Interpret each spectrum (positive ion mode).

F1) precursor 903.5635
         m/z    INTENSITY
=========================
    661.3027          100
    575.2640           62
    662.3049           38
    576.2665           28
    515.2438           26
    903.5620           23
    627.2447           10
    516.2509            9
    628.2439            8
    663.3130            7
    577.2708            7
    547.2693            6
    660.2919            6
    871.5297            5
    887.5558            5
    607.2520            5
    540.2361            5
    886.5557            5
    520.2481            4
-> Ion formula probably C55H75N4O7+. A better scan would help confirm this. (p = 0.74). RT = 10.8 min

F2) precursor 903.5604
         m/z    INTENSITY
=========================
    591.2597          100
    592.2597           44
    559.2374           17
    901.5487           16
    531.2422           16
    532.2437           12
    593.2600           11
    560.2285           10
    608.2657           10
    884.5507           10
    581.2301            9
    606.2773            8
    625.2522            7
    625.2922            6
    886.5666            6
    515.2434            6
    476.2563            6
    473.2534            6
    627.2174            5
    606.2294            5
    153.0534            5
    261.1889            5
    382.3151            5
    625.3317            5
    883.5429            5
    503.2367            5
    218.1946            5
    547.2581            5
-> Likely formula C55H74N4O7 ([M+H]+, ion C55H75N4O7+). A better scan would help confirm this. (p = 0.77). RT = 10.9 min

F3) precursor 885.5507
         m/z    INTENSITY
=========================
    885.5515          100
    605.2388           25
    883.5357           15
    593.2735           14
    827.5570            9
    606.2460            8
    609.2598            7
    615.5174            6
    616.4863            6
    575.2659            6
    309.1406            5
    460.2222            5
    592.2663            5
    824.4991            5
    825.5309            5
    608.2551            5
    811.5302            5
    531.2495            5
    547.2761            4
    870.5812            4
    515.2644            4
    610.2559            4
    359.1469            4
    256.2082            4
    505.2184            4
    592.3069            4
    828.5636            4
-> Losses from the precursor: C2H4O2 to 825.5309. Peaks explained: 605.2388 C35H33N4O6+, 593.2735 C35H37N4O5+, 575.2659 C35H35N4O4+. Ion formula probably C55H73N4O6+. Class: Tetrapyrroles and derivatives. (p = 0.60). RT = 11.2 min

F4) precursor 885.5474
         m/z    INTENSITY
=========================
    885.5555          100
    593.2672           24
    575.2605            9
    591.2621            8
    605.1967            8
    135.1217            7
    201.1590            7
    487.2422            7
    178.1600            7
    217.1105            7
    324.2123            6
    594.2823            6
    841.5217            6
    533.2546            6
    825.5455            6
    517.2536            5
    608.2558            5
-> Ion formula probably C55H73N4O6+. Class: Tetrapyrroles and derivatives. A better scan would help confirm this. (p = 0.78). RT = 11.0 min

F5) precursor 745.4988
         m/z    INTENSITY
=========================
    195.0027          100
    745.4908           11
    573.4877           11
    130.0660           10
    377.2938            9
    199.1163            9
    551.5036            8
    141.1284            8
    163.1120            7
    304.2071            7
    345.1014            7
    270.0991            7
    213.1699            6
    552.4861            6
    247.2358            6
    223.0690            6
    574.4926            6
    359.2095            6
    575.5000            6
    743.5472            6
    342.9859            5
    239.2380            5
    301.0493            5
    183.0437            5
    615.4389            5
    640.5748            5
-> Peaks explained: 551.5036 C35H67O4+, 195.0027 C3H9NaO6P+, 183.0437 C12H7O2+, 163.1120 C11H15O+. Likely formula C38H75O10P ([M+Na]+, ion C38H75NaO10P+). Class: Glycerophospholipids. (p = 0.81). RT = 11.2 min

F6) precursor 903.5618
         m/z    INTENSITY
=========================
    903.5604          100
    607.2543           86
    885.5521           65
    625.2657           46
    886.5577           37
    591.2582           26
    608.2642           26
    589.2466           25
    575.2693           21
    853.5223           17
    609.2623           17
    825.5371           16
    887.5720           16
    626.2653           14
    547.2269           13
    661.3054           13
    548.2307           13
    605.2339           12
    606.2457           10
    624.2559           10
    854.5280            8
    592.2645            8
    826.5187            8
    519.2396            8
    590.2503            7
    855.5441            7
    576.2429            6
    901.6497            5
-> Losses from the precursor: H2O to 885.5521. Fragments: 885.5521 C55H73N4O6+, 625.2657 C35H37N4O7+, 607.2543 C35H35N4O6+. Likely formula C55H74N4O7 ([M+H]+, ion C55H75N4O7+). Class: Tetrapyrroles and derivatives. (p = 0.80). RT = 11.1 min.
Ranked candidates for C55H74N4O7 [M+H]+: C=Cc1c(C)c2cc3nc(c4c5nc(cc6[nH]c(cc1[nH]2)c(C)c6CC)C(C)=C5C(=O)OC4(O)C(=O)OC)C(CCC(=O)OCC=C(C)CCCC(C)CCCC(C)CCCC(C)C)C3C (18%) | C=Cc1c(C)c2cc3nc(c4c5[nH]c(cc6nc(cc1[nH]2)C(CO)=C6CC)c(C)c5C(=O)C4(O)C(=O)OC)C(CCC(=O)OCC=C(C)CCCC(C)CCCC(C)CCCC(C)C)C3C (in silico) (3%) | not listed (79%)

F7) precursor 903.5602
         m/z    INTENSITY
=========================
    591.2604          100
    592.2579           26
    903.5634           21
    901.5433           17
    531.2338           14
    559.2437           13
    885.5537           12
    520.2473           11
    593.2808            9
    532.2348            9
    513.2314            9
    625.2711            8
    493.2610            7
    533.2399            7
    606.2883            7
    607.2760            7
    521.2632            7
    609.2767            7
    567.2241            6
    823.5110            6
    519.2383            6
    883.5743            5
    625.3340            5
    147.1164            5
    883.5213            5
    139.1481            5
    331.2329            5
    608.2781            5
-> Main product ions: 591.2604 C35H35N4O5+, 559.2437 C32H35N2O7+. Likely formula C55H74N4O7 ([M+H]+, ion C55H75N4O7+). Class: Tetrapyrroles and derivatives. (p = 0.74). RT = 10.9 min

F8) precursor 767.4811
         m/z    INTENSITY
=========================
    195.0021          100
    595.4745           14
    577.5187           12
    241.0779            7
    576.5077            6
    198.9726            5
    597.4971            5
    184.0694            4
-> Likely formula C40H73O10P ([M+Na]+, ion C40H73NaO10P+). Class: Glycerophospholipids. (p = 0.75). RT = 11.0 min

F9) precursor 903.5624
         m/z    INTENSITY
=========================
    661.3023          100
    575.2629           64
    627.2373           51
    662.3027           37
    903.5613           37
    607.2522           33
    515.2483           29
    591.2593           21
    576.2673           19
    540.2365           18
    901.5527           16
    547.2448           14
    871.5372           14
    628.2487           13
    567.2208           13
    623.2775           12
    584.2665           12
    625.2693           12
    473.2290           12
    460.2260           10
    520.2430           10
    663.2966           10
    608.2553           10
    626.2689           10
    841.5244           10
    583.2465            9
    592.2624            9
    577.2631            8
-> Losses from the precursor: CH4O to 871.5372. Ion formula probably C55H75N4O7+. A better scan would help confirm this. (p = 0.74). RT = 10.9 min

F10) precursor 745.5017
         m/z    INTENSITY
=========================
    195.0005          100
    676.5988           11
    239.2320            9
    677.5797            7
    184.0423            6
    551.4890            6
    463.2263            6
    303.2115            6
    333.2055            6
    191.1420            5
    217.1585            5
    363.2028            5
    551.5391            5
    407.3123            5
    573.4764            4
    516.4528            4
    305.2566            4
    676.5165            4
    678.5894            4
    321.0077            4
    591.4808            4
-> The ion is C38H75NaO10P+. A better scan would help confirm this. RT = 10.8 min

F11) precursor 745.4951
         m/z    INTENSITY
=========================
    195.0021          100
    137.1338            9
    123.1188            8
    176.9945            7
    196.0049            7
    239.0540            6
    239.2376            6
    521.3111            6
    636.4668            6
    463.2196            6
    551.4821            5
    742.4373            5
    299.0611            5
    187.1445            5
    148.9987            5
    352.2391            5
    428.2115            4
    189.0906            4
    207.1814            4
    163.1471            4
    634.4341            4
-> Ion formula probably C38H75NaO10P+. RT = 11.1 min

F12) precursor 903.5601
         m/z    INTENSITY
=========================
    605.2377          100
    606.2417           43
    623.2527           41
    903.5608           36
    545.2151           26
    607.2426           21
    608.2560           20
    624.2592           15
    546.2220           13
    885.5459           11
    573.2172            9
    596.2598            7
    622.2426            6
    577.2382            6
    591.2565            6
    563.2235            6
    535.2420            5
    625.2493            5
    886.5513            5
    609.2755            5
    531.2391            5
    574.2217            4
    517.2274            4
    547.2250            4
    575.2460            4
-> Assigned ions: 623.2527 C35H35N4O7+, 605.2377 C35H33N4O6+, 546.2220 C30H32N3O7+, 535.2420 C30H35N2O7+. Ion formula probably C55H75N4O7+. (p = 0.51). RT = 11.1 min.
Ranked candidates for C55H74N4O7 [M+H]+: C=Cc1c(C)c2cc3nc(c4c5[nH]c(cc6nc(cc1[nH]2)C(C=O)=C6CC)c(C)c5C(=O)C4(O)C(=O)OC)C(CCC(=O)OCCC(C)CCCC(C)CCCC(C)CCCC(C)C)C3C (in silico) (10%) | not listed (90%)

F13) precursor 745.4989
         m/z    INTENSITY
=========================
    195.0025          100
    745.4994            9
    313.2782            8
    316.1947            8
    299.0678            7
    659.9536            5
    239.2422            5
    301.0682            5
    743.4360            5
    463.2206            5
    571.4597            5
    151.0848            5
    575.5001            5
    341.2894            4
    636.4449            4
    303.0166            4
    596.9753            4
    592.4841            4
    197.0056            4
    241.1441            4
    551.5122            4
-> Fragments: 241.1441 C13H21O4+, 195.0025 C3H9NaO6P+. Ion formula probably C38H75NaO10P+. RT = 11.1 min

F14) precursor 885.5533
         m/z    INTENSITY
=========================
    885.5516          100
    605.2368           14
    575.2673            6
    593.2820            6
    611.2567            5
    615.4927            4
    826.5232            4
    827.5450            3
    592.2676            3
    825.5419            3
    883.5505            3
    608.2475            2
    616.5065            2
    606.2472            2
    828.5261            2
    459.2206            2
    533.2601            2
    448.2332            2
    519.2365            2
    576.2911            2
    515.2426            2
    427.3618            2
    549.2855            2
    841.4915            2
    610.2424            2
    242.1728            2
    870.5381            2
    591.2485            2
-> Main product ions: 615.4927 C46H63+, 605.2368 C35H33N4O6+, 575.2673 C35H35N4O4+. Ion formula probably C55H73N4O6+. (p = 0.58). RT = 11.2 min

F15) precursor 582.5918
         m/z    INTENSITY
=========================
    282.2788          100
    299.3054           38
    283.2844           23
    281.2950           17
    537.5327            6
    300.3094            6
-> [M+NH4]+ of C36H72N2O2; probably N-[2-(hexadecanoylamino)ethyl]octadecanamide, CCCCCCCCCCCCCCCCCC(=O)NCCNC(=O)CCCCCCCCCCCCCCC or a near isomer. (p = 0.71). RT = 10.4 min.
Ranked candidates for C36H72N2O2 [M+NH4]+: N-[2-(hexadecanoylamino)ethyl]octadecanamide, CCCCCCCCCCCCCCCCCC(=O)NCCNC(=O)CCCCCCCCCCCCCCC (71%) | not listed (29%)

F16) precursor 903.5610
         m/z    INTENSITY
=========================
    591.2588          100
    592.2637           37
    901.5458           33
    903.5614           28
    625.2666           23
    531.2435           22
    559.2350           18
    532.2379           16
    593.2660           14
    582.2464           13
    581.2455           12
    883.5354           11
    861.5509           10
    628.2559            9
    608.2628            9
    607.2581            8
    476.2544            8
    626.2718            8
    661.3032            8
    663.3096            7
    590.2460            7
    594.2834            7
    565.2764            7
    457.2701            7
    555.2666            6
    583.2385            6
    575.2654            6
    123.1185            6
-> Losses from the precursor: C2H2O to 861.5509. Likely formula C55H74N4O7 ([M+H]+, ion C55H75N4O7+). A better scan would help confirm this. (p = 0.77). RT = 10.9 min

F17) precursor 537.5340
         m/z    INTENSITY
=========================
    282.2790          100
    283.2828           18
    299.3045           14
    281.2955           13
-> [M+H]+ of C34H68N2O2; a weak lead is N-[2-(hexadecanoylamino)ethyl]hexadecanamide, CCCCCCCCCCCCCCCC(=O)NCCNC(=O)CCCCCCCCCCCCCCC or something close to it. Class: Fatty Acyls. (p = 0.68). RT = 10.4 min.
Ranked candidates for C34H68N2O2 [M+H]+: N-[2-(hexadecanoylamino)ethyl]hexadecanamide, CCCCCCCCCCCCCCCC(=O)NCCNC(=O)CCCCCCCCCCCCCCC (68%) | not listed (32%)

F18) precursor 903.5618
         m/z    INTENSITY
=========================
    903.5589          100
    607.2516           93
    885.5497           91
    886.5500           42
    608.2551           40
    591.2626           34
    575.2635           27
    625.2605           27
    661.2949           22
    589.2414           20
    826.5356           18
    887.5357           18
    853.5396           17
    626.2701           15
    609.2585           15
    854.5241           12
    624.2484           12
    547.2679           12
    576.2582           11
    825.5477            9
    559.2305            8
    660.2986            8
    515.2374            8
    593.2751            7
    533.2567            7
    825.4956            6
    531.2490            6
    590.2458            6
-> Losses from the precursor: H2O to 885.5497. Main product ions: 885.5497 C55H73N4O6+, 607.2516 C35H35N4O6+. Likely formula C55H74N4O7 ([M+H]+, ion C55H75N4O7+). Class: Tetrapyrroles and derivatives. (p = 0.79). RT = 11.1 min.
Ranked candidates for C55H74N4O7 [M+H]+: C=Cc1c(C)c2cc3nc(c4c5nc(cc6[nH]c(cc1[nH]2)c(C)c6CC)C(C)=C5C(=O)OC4(O)C(=O)OC)C(CCC(=O)OCC=C(C)CCCC(C)CCCC(C)CCCC(C)C)C3C (18%) | C=Cc1c(C)c2cc3nc(c4c5[nH]c(cc6nc(cc1[nH]2)C(CO)=C6CC)c(C)c5C(=O)C4(O)C(=O)OC)C(CCC(=O)OCC=C(C)CCCC(C)CCCC(C)CCCC(C)C)C3C (in silico) (3%) | not listed (79%)

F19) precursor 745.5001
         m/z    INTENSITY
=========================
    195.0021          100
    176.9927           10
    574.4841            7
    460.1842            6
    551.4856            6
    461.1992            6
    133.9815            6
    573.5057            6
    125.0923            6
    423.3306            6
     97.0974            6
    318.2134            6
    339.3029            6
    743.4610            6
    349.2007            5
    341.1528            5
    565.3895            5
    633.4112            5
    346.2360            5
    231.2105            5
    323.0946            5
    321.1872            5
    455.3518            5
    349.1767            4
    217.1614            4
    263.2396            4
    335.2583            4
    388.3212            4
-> Fragment formulas: 573.5057 C34H69O6+, 195.0021 C3H9NaO6P+, 176.9927 C3H7NaO5P+. Ion formula probably C38H75NaO10P+. RT = 10.9 min

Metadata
Source: Atta texana
Mass spectrometer: maXis
Study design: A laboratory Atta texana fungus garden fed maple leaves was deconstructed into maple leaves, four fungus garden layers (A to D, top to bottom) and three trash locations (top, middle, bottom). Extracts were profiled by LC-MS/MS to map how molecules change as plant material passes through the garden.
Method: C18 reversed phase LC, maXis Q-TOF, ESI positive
Setting: fungus garden layer A
Material: fungus garden
Extract: dichloromethane-methanol (2:1)
Dataset: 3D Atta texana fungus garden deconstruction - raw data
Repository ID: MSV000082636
